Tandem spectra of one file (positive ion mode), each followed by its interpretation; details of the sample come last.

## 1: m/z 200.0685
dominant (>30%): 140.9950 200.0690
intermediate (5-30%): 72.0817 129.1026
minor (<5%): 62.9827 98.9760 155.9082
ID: Ion formula probably C7H15KNO3+. Another ion of the same compound would help confirm this. Observed at 16 s.
Peak assignments: 72.0817 C4H10N+ | 140.9950 C4H6KO3+ (C3H9N lost) | 200.0690 precursor

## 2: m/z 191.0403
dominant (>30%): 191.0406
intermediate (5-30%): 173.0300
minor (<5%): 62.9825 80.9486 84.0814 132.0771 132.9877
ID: Precursor loses H2O to 173.0300. Observed at 16 s.

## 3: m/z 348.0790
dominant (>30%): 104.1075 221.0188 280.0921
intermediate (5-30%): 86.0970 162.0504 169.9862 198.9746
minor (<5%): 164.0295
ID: Fragments with one fitting formula: 104.1075 C5H14NO+, 86.0970 C5H12N+. Often a marker: 104.1075 (choline), 86.0970 (leucine or isoleucine immonium); isomers are possible. Ranked ion formulas (unconfirmed): C10H24NO6P2S+ (score 0.16, explains 83%). Observed at 17 s.

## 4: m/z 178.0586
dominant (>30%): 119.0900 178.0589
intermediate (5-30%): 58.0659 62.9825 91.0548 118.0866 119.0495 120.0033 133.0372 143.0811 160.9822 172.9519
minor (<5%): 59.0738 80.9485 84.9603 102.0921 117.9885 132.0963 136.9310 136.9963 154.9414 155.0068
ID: Ion formula probably C6H9N3NaO2+. Observed at 18 s.

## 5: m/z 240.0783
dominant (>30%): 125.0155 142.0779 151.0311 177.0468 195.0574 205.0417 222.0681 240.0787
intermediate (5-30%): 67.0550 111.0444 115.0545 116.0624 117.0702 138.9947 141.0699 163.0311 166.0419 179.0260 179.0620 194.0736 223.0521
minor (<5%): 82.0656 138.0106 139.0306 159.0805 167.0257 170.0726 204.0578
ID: Tentatively Hydroxynorketamine, NC1(c2ccccc2Cl)CCCC(O)C1=O (C12H14ClNO2, [M+H]+). Likely class: Benzene and substituted derivatives. Observed at 19 s.
Peak assignments: 67.0550 C5H7+ | 82.0656 C5H8N+ | 111.0444 C6H7O2+ | 115.0545 C9H7+ | 116.0624 C9H8+• | 117.0702 C9H9+ | 125.0155 C7H6Cl+ | 138.9947 C7H4ClO+ | 141.0699 C11H9+ (CH6ClNO2 lost) | 142.0779 C11H10+• | 151.0311 C9H8Cl+ (C3H7NO2 lost) | 163.0311 C10H8Cl+ (C2H7NO2 lost) | 166.0419 C9H9ClN+ (C3H6O2 lost) | 177.0468 C11H10Cl+ (CH5NO2 lost) | 179.0260 C10H8ClO+ (C2H7NO lost) | 179.0620 C11H12Cl+ (CH3NO2 lost) | 194.0736 C11H13ClN+ (CH2O2 lost) | 195.0574 C11H12ClO+ (CH3NO lost) | 204.0578 C12H11ClN+ (2 H2O lost) | 205.0417 C12H10ClO+ (H2O + NH3 lost) | 222.0681 C12H13ClNO+ (H2O lost) | 223.0521 C12H12ClO2+ (NH3 lost) | 240.0787 precursor
Candidates for C12H14ClNO2 [M+H]+, with the chance of each: Hydroxynorketamine, NC1(c2ccccc2Cl)CCCC(O)C1=O, p=0.68 | 2-amino-2-(2-chlorophenyl)-5-hydroxycyclohexan-1-one, NC1(c2ccccc2Cl)CCC(O)CC1=O, p=0.08 | none of these, p=0.24

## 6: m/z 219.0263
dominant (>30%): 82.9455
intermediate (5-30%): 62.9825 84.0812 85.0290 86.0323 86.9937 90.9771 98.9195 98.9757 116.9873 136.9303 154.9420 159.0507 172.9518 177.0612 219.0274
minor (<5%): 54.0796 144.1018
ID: Fragments with one fitting formula: 85.0290 C4H5O2+. Observed at 20 s.

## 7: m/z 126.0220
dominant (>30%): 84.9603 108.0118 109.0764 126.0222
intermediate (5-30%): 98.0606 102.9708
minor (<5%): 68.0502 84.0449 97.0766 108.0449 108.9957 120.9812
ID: [M+H]+ of C2H7NO3S: Taurine, NCCS(=O)(=O)O. Observed at 21 s.

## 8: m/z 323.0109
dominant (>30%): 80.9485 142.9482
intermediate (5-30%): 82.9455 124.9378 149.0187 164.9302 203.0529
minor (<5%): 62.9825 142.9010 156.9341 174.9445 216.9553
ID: Likely inorganic or metal-containing ion. Observed at 21 s.

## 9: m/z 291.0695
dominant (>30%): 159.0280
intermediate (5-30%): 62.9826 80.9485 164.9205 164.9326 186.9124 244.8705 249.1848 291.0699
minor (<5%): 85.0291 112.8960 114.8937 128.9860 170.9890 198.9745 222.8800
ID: Likely Inosine, O=c1nc[nH]c2c1ncn2C1OC(CO)C(O)C1O (C10H12N4O5, [M+Na]+). Likely class: Purine nucleosides. A better scan would help confirm this. Observed at 21 s.
Peak assignments: 159.0280 C5H4N4NaO+ | 291.0699 precursor
Candidates for C10H12N4O5 [M+Na]+, with the chance of each: Inosine, O=c1nc[nH]c2c1ncn2C1OC(CO)C(O)C1O, p=0.89 | none of these, p=0.11

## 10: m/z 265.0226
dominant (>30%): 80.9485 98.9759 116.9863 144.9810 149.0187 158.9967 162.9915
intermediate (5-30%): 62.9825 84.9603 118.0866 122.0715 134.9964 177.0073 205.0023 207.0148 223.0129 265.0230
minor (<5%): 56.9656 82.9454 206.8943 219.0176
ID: Precursor loses C2H4O2 to 205.0023, C6H12O6 to 84.9603. Observed at 22 s.

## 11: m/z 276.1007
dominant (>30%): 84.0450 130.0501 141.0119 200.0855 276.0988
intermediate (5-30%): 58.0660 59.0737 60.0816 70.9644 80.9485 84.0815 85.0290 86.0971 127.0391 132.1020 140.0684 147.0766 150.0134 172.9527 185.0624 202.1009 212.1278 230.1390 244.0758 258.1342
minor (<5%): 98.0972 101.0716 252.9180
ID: Precursor loses CH4O to 244.0758. Ranked ion formulas (unconfirmed): C10H18N3O4S+ (score 0.58, explains 80%). If right, neutral C10H17N3O4S, [M+H]+. Assuming C10H18N3O4S+: fragment formulas: 244.0758 C9H14N3O3S+, 202.1009 C8H16N3OS+, 200.0855 C8H14N3OS+, 150.0134 C6H4N3S+, 147.0766 C5H11N2O3+, 141.0119 C5H5N2OS+, 132.1020 C6H14NO2+, 130.0501 C5H8NO3+, 127.0391 C6H7O3+, 101.0716 C4H9N2O+, 98.0972 C6H12N+, 86.0971 C5H12N+, 85.0290 C4H5O2+, 84.0815 C5H10N+, 84.0450 C4H6NO+, 60.0816 C3H10N+, 58.0660 C3H8N+. Observed at 24 s.

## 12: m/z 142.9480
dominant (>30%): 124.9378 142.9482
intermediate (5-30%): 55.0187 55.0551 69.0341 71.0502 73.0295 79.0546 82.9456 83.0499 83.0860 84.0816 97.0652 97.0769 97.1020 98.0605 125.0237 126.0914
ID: Precursor loses H2O to 124.9378. Observed at 24 s.

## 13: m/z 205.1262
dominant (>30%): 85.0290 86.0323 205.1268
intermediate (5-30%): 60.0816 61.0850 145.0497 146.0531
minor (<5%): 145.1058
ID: Composition C9H18NO4+; not identified further. Likely class: Carboxylic acids and derivatives. What was isolated is the M+1 isotope of that ion. Observed at 24 s.

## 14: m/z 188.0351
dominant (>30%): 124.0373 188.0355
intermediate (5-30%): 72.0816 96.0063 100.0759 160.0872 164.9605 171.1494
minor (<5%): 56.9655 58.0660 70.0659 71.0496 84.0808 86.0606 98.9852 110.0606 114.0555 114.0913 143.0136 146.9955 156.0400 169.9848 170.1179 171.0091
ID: Likely Methionine sulfoxide, C[S+]([O-])CCC(N)C(=O)O (C5H11NO3S, [M+Na]+). Observed at 25 s.
Peak assignments: 58.0660 C3H8N+ | 70.0659 C4H8N+ | 71.0496 C4H7O+ | 72.0816 C4H10N+ | 84.0808 C5H10N+ | 86.0606 C4H8NO+ | 96.0063 C2H3NNaO2+ (C3H8OS lost) | 100.0759 C5H10NO+ (HNaO2S lost) | 114.0555 C5H8NO2+ (H3NaOS lost) | 124.0373 C4H7NNaO2+ (CH4OS lost) | 143.0136 C4H8NaO2S+ (CH3NO lost) | 171.0091 C5H8NaO3S+ (NH3 lost) | 188.0355 precursor
Candidates for C5H11NO3S [M+Na]+, with the chance of each: Methionine sulfoxide, C[S+]([O-])CCC(N)C(=O)O, p=0.82 | none of these, p=0.18

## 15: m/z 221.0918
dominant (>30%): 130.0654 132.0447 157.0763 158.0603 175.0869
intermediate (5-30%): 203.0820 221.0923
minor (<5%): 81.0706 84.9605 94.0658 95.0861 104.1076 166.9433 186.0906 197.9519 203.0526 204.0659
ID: Tentatively Oxindolylalanine, NC(CC1C(=O)Nc2ccccc21)C(=O)O (C11H12N2O3, [M+H]+). Observed at 26 s.
Peak assignments: 130.0654 C9H8N+ (C2H5NO3 lost) | 132.0447 C8H6NO+ (C3H7NO2 lost) | 157.0763 C10H9N2+ (CH2O2 + H2O lost) | 158.0603 C10H8NO+ (CH5NO2 lost) | 175.0869 C10H11N2O+ (CH2O2 lost) | 203.0820 C11H11N2O2+ (H2O lost) | 204.0659 C11H10NO3+ (NH3 lost) | 221.0923 precursor
Candidates for C11H12N2O3 [M+H]+, with the chance of each: Oxindolylalanine, NC(CC1C(=O)Nc2ccccc21)C(=O)O, p=0.62 | O=C(O)C1CC2c3ccccc3NOC2N1, p=0.04 | 2-(3-amino-2-oxo-3,4-dihydro-1H-quinolin-4-yl)acetic acid, NC1C(=O)Nc2ccccc2C1CC(=O)O, p=0.04 | O=C(O)C1CC2(O)c3ccccc3NC2N1, p=0.03 | none of these, p=0.27

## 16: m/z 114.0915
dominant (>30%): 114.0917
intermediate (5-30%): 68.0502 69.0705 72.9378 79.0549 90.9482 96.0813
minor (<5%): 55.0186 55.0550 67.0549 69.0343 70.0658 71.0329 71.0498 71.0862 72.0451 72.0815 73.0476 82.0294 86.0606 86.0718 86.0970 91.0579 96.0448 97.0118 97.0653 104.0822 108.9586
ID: Ion C6H12NO+, likely [M+H]+ of C6H11NO; structure open. Observed at 28 s.
Peak assignments: 55.0186 C3H3O+ (C3H9N lost) | 55.0550 C4H7+ (C2H5NO lost) | 67.0549 C5H7+ (CH5NO lost) | 68.0502 C4H6N+ (C2H6O lost) | 69.0343 C4H5O+ (C2H7N lost) | 69.0705 C5H9+ (CH3NO lost) | 70.0658 C4H8N+ (C2H4O lost) | 71.0498 C4H7O+ (C2H5N lost) | 71.0862 C5H11+ (HNCO lost) | 72.0451 C3H6NO+ (C3H6 lost) | 72.0815 C4H10N+ (C2H2O lost) | 79.0549 C6H7+ (H2O + NH3 lost) | 86.0606 C4H8NO+ (C2H4 lost) | 86.0970 C5H12N+ (CO lost) | 96.0813 C6H10N+ (H2O lost) | 97.0653 C6H9O+ (NH3 lost) | 114.0917 precursor
Candidates, with the chance of each: Caprolactam, OC1=NCCCCC1 as [M+H]+, p=0.34 | Aminocaproic acid, NCCCCCC(=O)O as [M+H-H2O]+, p=0.04 | none of these, p=0.62

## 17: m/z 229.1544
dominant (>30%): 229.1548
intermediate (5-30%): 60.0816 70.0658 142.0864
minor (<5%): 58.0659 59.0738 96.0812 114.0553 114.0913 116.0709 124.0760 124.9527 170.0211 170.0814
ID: Tentatively Tmap, CC(C(=O)N1CCCC1C(=O)[O-])[N+](C)(C)C (C11H21N2O3, [M]+). Likely class: Carboxylic acids and derivatives. Observed at 28 s.
Peak assignments: 58.0659 C3H8N+ | 60.0816 C3H10N+ | 70.0658 C4H8N+ | 114.0553 C5H8NO2+ | 114.0913 C6H12NO+ | 124.0760 C7H10NO+ | 142.0864 C7H12NO2+ (C4H9NO lost) | 170.0814 C8H12NO3+ (C3H9N lost) | 229.1548 precursor
Candidates for C11H20N2O3 [M]+, with the chance of each: Tmap, CC(C(=O)N1CCCC1C(=O)[O-])[N+](C)(C)C, p=0.70 | none of these, p=0.30

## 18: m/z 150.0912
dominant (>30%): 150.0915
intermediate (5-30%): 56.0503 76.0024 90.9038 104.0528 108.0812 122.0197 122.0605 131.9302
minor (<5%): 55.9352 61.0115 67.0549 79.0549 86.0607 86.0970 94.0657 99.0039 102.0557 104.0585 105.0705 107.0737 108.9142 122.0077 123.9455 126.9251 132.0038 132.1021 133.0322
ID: Ion formula probably C9H12NO+. This spectrum alone may not be enough to confirm it. Observed at 28 s.

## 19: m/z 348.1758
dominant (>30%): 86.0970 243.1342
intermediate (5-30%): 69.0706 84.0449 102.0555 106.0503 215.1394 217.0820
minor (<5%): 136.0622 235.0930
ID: [M+H]+ of C14H25N3O7; a weak lead is Ile-Glu-Ser, CCC(C)C(N)C(=O)NC(CCC(=O)O)C(=O)NC(CO)C(=O)O or something close to it. Observed at 29 s.
Peak assignments: 69.0706 C5H9+ | 84.0449 C4H6NO+ | 86.0970 C5H12N+ | 102.0555 C4H8NO2+ | 106.0503 C3H8NO3+ | 215.1394 C10H19N2O3+ | 217.0820 C8H13N2O5+ | 235.0930 C8H15N2O6+ | 243.1342 C11H19N2O4+
Candidates for C14H25N3O7 [M+H]+, with the chance of each: Ile-Glu-Ser, CCC(C)C(N)C(=O)NC(CCC(=O)O)C(=O)NC(CO)C(=O)O, p=0.58 | Leu-Glu-Ser, CC(C)CC(N)C(=O)NC(CCC(=O)O)C(=O)NC(CO)C(=O)O, p=0.05 | none of these, p=0.37

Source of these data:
Source: Mus musculus
Instrument: Q Exactive Plus
Method: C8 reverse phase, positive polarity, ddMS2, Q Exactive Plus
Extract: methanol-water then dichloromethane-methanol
Health: influenza
Treatment: influenza A virus infection
Latitude and longitude as deposited: 35.19 N, 97.44 W
Material: plasma
Data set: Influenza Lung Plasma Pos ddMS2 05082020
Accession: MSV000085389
